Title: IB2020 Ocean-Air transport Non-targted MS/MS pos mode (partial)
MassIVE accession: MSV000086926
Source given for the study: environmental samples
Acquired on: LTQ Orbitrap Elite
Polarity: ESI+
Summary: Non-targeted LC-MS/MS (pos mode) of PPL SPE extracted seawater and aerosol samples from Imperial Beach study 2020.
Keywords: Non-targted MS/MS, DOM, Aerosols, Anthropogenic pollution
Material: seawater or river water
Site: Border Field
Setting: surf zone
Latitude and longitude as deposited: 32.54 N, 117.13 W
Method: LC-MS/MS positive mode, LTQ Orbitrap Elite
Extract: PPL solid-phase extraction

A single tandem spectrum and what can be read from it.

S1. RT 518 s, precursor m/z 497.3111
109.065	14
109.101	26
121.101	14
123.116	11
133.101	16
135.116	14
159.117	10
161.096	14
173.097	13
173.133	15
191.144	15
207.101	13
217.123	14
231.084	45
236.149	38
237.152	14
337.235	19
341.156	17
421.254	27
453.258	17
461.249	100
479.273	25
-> Best ion formula, uncertain: C27H45O8+. A better scan would help confirm this.
